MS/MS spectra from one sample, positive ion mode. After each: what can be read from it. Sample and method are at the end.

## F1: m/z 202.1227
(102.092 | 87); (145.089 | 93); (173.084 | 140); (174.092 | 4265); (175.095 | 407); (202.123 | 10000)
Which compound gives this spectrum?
Tentatively 6-ethoxy-2,4-dimethylquinoline, CCOc1ccc2nc(C)cc(C)c2c1 (C13H15NO, [M+H]+). Likely class: Quinolines and derivatives. Retention 823 s.
Chance of each structure for C13H15NO [M+H]+: 6-ethoxy-2,4-dimethylquinoline, CCOc1ccc2nc(C)cc(C)c2c1 67% | none of these 33%
Annotated peaks: 202.123: C13H16NO+ (precursor) | 174.092: C11H12NO+

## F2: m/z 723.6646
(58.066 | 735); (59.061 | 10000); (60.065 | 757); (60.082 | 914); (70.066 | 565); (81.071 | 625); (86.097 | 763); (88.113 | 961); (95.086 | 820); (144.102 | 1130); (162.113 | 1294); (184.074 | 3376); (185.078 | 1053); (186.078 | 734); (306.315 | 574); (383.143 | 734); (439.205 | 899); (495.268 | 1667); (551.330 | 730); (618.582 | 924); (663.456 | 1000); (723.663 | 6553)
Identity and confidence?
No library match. No formula scored well. Low-mass fragments fit 95.086 C7H11+, 88.113 C5H14N+, 86.097 C5H12N+, 81.071 C6H9+, 70.066 C4H8N+, 60.082 C3H10N+, 59.061 C2H7N2+, 58.066 C3H8N+. Retention 796 s.

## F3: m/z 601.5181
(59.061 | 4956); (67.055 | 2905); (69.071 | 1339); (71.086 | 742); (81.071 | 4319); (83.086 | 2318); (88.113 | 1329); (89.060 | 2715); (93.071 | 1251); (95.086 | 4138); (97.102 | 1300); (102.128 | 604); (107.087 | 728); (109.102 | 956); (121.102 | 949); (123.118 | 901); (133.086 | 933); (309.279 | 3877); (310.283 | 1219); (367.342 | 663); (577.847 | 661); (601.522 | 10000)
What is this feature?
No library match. No formula scored well. Low-mass fragments fit 123.118 C9H15+, 121.102 C9H13+, 109.102 C8H13+, 107.087 C8H11+, 102.128 C6H16N+, 97.102 C7H13+, 95.086 C7H11+, 93.071 C7H9+, 89.060 C4H9O2+, 88.113 C5H14N+, 83.086 C6H11+, 81.071 C6H9+, 71.086 C5H11+, 69.071 C5H9+, 67.055 C5H7+, 59.061 C2H7N2+. Commonly read as 89.060 (polyethylene glycol unit), though other structures fit. Retention 822 s.

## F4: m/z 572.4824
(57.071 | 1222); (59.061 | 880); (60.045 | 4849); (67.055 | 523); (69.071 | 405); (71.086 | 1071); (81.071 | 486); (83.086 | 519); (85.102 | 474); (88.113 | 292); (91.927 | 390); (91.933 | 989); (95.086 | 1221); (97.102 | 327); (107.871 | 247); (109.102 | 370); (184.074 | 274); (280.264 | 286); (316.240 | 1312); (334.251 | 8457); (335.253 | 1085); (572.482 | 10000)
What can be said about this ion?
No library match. Formula candidates: C33H67NO4P+, score 0.09. Low-mass fragments fit 95.086 C7H11+, 85.102 C6H13+, 83.086 C6H11+, 81.071 C6H9+, 71.086 C5H11+, 67.055 C5H7+, 60.045 C2H6NO+, 59.061 C2H7N2+, 57.071 C4H9+. Retention 797 s.

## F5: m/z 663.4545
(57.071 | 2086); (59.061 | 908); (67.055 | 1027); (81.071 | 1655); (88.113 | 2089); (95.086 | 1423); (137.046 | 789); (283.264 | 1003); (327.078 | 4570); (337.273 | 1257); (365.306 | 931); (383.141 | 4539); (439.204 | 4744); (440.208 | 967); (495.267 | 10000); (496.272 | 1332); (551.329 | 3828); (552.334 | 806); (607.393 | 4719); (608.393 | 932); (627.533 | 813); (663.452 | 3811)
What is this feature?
[M+H]+ of C42H63O4P; probably Tris(2,4-di-tert-butylphenyl)phosphate, CC(C)(C)c1ccc(OP(=O)(Oc2ccc(C(C)(C)C)cc2C(C)(C)C)Oc2ccc(C(C)(C)C)cc2C(C)(C)C)c(C(C)(C)C)c1 or a near isomer. Likely class: Organic phosphoric acids and derivatives. Retention 818 s.
Chance of each structure for C42H63O4P [M+H]+: Tris(2,4-di-tert-butylphenyl)phosphate, CC(C)(C)c1ccc(OP(=O)(Oc2ccc(C(C)(C)C)cc2C(C)(C)C)Oc2ccc(C(C)(C)C)cc2C(C)(C)C)c(C(C)(C)C)c1 41% | none of these 59%
Annotated peaks: 663.452: C42H64O4P+ (precursor) | 607.393: C38H56O4P+ | 551.329: C34H48O4P+ | 495.267: C30H40O4P+ | 439.204: C26H32O4P+ | 383.141: C22H24O4P+ | 327.078: C18H16O4P+ | 95.086: C7H11+ | 81.071: C6H9+ | 67.055: C5H7+ | 57.071: C4H9+

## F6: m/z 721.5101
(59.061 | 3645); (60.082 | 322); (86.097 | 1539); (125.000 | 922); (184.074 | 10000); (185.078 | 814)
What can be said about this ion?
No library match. No formula scored well. Low-mass fragments fit 86.097 C5H12N+, 59.061 C2H7N2+. Retention 801 s.

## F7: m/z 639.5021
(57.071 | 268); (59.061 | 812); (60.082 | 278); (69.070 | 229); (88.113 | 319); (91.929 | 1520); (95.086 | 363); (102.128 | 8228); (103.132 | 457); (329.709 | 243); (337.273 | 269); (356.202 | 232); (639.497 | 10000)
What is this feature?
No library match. No formula scored well. Low-mass fragments fit 102.128 C6H16N+, 59.061 C2H7N2+. Retention 790 s.

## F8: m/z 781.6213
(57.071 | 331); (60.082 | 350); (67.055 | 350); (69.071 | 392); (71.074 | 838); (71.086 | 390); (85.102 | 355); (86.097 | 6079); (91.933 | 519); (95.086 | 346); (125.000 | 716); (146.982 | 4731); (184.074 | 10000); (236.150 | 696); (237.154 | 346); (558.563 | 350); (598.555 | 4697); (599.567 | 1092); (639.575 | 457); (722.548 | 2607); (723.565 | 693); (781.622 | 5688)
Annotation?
Best ion formula, uncertain: C43H87N2NaO6P+. Retention 809 s.
Annotated peaks: 781.622: C43H87N2NaO6P+ (precursor) | 723.565: C41H81NaO6P+ | 722.548: C40H78NNaO6P+ | 86.097: C5H12N+

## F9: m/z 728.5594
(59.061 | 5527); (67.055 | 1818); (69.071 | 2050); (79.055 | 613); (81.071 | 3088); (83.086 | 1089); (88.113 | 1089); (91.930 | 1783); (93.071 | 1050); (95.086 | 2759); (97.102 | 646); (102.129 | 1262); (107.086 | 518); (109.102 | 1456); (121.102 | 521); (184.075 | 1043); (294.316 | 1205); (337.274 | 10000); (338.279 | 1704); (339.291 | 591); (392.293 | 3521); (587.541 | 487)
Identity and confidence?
Ion C41H79NO7P+, likely [M+H]+ of C41H78NO7P; structure open. Likely class: Glycerophospholipids. Retention 820 s.
Annotated peaks: 587.541: C39H71O3+ | 392.293: C20H43NO4P+ | 339.291: C21H39O3+ | 337.274: C21H37O3+ | 294.316: C20H40N+ | 184.075: C5H15NO4P+ | 121.102: C9H13+ | 109.102: C8H13+ | 107.086: C8H11+ | 102.129: C6H16N+ | 97.102: C7H13+ | 95.086: C7H11+ | 93.071: C7H9+ | 88.113: C5H14N+ | 83.086: C6H11+ | 81.071: C6H9+ | 79.055: C6H7+ | 69.071: C5H9+ | 67.055: C5H7+

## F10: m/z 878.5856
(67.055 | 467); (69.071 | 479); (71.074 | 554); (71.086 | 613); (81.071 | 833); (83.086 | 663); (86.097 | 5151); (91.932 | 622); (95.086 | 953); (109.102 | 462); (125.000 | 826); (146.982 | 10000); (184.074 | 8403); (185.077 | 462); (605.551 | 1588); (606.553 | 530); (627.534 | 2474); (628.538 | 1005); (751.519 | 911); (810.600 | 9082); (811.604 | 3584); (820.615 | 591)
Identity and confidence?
Best ion formula, uncertain: C47H86NNaO10P+. This ion alone may not settle the call. Retention 808 s.
Annotated peaks: 146.982: C2H5NaO4P+ | 109.102: C8H13+ | 95.086: C7H11+ | 86.097: C5H12N+ | 83.086: C6H11+ | 81.071: C6H9+ | 71.086: C5H11+ | 69.071: C5H9+ | 67.055: C5H7+

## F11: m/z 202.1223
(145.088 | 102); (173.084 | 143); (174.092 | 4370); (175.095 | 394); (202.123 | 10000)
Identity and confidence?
Tentatively 6-ethoxy-2,4-dimethylquinoline, CCOc1ccc2nc(C)cc(C)c2c1 (C13H15NO, [M+H]+). Retention 793 s.
Chance of each structure for C13H15NO [M+H]+: 6-ethoxy-2,4-dimethylquinoline, CCOc1ccc2nc(C)cc(C)c2c1 66% | none of these 34%
Annotated peaks: 202.123: C13H16NO+ (precursor) | 174.092: C11H12NO+

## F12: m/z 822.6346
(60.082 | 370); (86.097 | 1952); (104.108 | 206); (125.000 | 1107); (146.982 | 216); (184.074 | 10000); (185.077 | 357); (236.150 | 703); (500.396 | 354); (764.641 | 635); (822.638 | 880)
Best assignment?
Likely the lipid PC O-40:5 (C48H88NO7P, [M+H]+). Retention 799 s.
Annotated peaks: 822.638: C48H89NO7P+ (precursor) | 184.074: C5H15NO4P+ | 125.000: C2H6O4P+ | 86.097: C5H12N+

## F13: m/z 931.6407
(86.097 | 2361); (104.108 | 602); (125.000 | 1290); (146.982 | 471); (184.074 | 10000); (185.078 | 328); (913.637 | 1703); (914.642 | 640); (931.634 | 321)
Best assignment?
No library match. No formula scored well. Losses from the precursor: H2O to 913.637. Low-mass fragments fit 104.108 C5H14NO+, 86.097 C5H12N+. Retention 815 s.

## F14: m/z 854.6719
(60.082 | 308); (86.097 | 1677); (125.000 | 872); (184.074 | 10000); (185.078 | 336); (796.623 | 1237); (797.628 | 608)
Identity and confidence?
Best ion formula, uncertain: C49H93NO8P+. Retention 819 s.
Annotated peaks: 796.623: C46H87NO7P+ | 184.074: C5H15NO4P+ | 125.000: C2H6O4P+ | 86.097: C5H12N+

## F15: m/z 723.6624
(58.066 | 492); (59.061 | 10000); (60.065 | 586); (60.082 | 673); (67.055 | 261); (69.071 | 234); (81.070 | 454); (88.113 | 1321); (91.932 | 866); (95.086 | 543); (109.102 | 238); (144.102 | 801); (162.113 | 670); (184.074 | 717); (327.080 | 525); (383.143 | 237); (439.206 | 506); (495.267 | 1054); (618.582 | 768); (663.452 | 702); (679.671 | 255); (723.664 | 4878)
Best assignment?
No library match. Formula candidates: C44H87N2O5+, score 0.12. Low-mass fragments fit 95.086 C7H11+, 88.113 C5H14N+, 60.082 C3H10N+, 59.061 C2H7N2+. Retention 824 s.

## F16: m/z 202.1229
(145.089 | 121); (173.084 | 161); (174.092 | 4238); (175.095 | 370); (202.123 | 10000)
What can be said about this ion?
Tentatively 6-ethoxy-2,4-dimethylquinoline, CCOc1ccc2nc(C)cc(C)c2c1 (C13H15NO, [M+H]+). Likely class: Quinolines and derivatives. Retention 814 s.
Chance of each structure for C13H15NO [M+H]+: 6-ethoxy-2,4-dimethylquinoline, CCOc1ccc2nc(C)cc(C)c2c1 67% | none of these 33%
Annotated peaks: 202.123: C13H16NO+ (precursor) | 174.092: C11H12NO+

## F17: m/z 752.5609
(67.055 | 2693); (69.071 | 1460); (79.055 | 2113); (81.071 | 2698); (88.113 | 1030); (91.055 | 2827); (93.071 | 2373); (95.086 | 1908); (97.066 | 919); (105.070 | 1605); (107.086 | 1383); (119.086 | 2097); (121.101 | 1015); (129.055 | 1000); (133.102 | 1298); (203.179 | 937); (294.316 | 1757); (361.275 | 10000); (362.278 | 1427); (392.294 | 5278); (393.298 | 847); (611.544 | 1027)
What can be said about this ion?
A weak lead: PE O-38:5, C43H78NO7P, [M+H]+. Retention 802 s.
Annotated peaks: 611.544: C41H71O3+ | 392.294: C20H43NO4P+ | 361.275: C23H37O3+ | 294.316: C20H40N+ | 203.179: C15H23+ | 133.102: C10H13+ | 129.055: C6H9O3+ | 121.101: C9H13+ | 119.086: C9H11+ | 107.086: C8H11+ | 105.070: C8H9+ | 97.066: C6H9O+ | 95.086: C7H11+ | 93.071: C7H9+ | 91.055: C7H7+ | 88.113: C5H14N+ | 81.071: C6H9+ | 79.055: C6H7+ | 69.071: C5H9+ | 67.055: C5H7+

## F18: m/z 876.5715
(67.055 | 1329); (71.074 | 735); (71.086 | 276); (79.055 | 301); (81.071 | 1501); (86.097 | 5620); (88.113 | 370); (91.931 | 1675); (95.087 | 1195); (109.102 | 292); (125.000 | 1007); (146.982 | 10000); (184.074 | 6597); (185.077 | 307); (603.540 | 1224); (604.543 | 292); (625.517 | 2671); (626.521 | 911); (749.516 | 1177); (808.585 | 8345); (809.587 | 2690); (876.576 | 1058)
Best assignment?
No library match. No formula scored well. Low-mass fragments fit 95.087 C7H11+, 86.097 C5H12N+, 81.071 C6H9+, 67.055 C5H7+. Retention 799 s.

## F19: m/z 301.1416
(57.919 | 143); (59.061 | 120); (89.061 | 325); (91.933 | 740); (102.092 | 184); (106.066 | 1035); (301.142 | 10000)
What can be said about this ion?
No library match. No formula scored well. Low-mass fragments fit 106.066 C7H8N+, 89.061 C4H9O2+, 59.061 C2H7N2+. Commonly read as 89.061 (polyethylene glycol unit), though other structures fit. Retention 801 s.

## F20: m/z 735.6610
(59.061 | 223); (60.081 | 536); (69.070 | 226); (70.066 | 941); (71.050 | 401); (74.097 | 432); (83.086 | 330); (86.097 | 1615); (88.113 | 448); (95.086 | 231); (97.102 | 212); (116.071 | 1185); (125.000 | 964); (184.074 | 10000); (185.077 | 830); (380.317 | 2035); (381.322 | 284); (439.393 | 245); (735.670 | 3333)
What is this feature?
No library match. No formula scored well. Low-mass fragments fit 116.071 C5H10NO2+, 86.097 C5H12N+, 70.066 C4H8N+, 60.081 C3H10N+. Retention 816 s.

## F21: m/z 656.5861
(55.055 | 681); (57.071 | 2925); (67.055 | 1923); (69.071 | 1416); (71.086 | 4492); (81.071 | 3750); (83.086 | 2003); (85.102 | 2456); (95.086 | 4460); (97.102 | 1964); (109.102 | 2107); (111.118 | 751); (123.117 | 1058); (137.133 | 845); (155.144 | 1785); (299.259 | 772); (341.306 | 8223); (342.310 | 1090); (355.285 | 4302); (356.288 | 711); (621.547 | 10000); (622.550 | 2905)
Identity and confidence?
Best ion formula, uncertain: C39H78NO6+. Retention 784 s.
Annotated peaks: 621.547: C39H73O5+ | 355.285: C21H39O4+ | 341.306: C21H41O3+ | 299.259: C18H35O3+ | 155.144: C10H19O+ | 137.133: C10H17+ | 123.117: C9H15+ | 111.118: C8H15+ | 109.102: C8H13+ | 97.102: C7H13+ | 95.086: C7H11+ | 85.102: C6H13+ | 83.086: C6H11+ | 81.071: C6H9+ | 71.086: C5H11+ | 69.071: C5H9+ | 67.055: C5H7+ | 57.071: C4H9+ | 55.055: C4H7+

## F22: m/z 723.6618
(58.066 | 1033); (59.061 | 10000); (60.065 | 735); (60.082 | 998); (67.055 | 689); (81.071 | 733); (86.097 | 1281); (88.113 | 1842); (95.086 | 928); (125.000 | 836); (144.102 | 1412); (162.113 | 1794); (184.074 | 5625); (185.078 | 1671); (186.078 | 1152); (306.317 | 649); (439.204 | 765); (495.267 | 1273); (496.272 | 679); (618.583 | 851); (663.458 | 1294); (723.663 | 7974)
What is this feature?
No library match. No formula scored well. Low-mass fragments fit 95.086 C7H11+, 88.113 C5H14N+, 86.097 C5H12N+, 81.071 C6H9+, 67.055 C5H7+, 60.082 C3H10N+, 59.061 C2H7N2+, 58.066 C3H8N+. Retention 806 s.

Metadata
Sample origin: Homo sapiens
Instrument: Q-Exactive
Preparation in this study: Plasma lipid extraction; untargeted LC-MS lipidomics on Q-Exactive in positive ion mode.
Clinical group: normal control
Method: positive mode LC-MS, Q-Exactive
Material: plasma
Dataset: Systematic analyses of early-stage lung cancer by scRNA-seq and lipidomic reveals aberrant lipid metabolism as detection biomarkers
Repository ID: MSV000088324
